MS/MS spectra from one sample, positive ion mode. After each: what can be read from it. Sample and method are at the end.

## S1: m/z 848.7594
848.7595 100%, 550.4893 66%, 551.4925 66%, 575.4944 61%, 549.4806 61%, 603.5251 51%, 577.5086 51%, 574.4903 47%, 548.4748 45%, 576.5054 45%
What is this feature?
Composition C53H100NO6+; not identified further. The selected precursor is its M+2 isotope peak. RT 10.1 min.

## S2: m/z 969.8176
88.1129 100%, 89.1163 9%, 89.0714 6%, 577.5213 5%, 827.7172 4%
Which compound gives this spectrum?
Small ions: 89.0714 C3H9N2O+, 88.1129 C5H14N+. Formula: undetermined. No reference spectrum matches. RT 10.3 min.

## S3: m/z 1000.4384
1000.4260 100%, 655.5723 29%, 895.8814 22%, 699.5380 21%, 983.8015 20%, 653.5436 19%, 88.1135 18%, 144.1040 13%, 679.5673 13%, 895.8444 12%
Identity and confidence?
Formula: undetermined. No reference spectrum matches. RT 10.5 min.

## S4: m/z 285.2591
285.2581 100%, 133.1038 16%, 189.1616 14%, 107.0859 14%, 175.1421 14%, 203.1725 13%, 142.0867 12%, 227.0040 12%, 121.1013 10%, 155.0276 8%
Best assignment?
Small ions: 121.1013 C9H13+, 107.0859 C8H11+. Formula: undetermined. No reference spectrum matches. RT 10.7 min.

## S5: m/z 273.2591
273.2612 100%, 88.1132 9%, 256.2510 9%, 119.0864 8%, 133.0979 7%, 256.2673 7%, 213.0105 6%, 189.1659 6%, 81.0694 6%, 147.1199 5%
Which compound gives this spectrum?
Small ions: 119.0864 C9H11+, 81.0694 C6H9+. Formula: undetermined. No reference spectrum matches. RT 10.7 min.

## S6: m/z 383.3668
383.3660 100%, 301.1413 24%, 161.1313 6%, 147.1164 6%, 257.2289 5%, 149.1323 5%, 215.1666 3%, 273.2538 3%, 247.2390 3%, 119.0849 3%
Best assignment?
Small ions: 149.1323 C11H17+, 147.1164 C11H15+, 119.0849 C9H11+. Formula: undetermined. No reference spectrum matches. RT 10.8 min.

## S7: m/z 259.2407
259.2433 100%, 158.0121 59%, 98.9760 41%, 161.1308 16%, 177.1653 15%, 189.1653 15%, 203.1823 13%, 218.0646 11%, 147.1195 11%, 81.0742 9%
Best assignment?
Formula: undetermined. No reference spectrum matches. RT 10.9 min.

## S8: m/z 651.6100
651.6031 100% = C45H79O2+ (precursor), 369.3508 28% = C27H45+, 363.3252 17% = C24H43O2+, 375.3282 4% = C25H43O2+, 287.2732 2% = C21H35+, 243.2079 2%, 81.0708 1% = C6H9+, 349.3128 1%, 189.1668 1%, 203.1785 1%
Which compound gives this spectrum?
A weak lead: CE 18:1, C45H78O2, [M+H]+. (p = 0.60). RT 10.9 min.

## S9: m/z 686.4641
391.2860 100% = C24H39O4+, 279.1575 48%, 149.0211 33%, 686.4670 21% = C40H64NO8+ (precursor), 261.1492 9% = C16H21O3+, 167.0352 8%, 205.0854 8% = C12H13O3+, 645.6230 8%, 469.1332 5%, 296.1834 5%
What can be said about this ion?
Ion formula probably C40H64NO8+. This ion alone may not settle the call. (p = 0.59). RT 11.0 min.

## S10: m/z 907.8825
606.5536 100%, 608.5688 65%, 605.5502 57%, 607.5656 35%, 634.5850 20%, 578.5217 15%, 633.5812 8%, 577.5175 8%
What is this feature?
Ion formula probably C57H115N2O5+. This ion alone may not settle the call. RT 11.0 min.

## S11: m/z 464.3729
464.3712 100% = C28H50NO4+ (precursor), 74.0973 60% = C4H12N+, 447.4845 5%, 431.0861 5%, 343.0243 5%, 447.3735 4%, 447.5070 4%, 102.1308 3%, 429.2814 3%, 149.0223 3%
Annotation?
Ion formula probably C28H50NO4+. (p = 0.77). RT 11.4 min.

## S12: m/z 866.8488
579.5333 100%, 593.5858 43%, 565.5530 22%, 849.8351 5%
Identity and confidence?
Formula: undetermined. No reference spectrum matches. RT 11.4 min.

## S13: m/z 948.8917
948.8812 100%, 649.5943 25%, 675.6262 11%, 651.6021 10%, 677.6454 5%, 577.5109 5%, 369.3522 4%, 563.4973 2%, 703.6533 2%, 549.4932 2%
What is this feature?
Composition C60H118NO6+; not identified further. This scan alone may not settle the call. RT 11.5 min.

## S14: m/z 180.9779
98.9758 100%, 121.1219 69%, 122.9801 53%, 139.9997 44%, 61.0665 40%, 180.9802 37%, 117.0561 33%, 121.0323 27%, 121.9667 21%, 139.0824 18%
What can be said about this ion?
Likely inorganic or metal-containing ion. This scan alone may not settle the call. (p = 0.78). RT 11.6 min.

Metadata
Run type: pooled QC
Method: QTOF positive mode
Study: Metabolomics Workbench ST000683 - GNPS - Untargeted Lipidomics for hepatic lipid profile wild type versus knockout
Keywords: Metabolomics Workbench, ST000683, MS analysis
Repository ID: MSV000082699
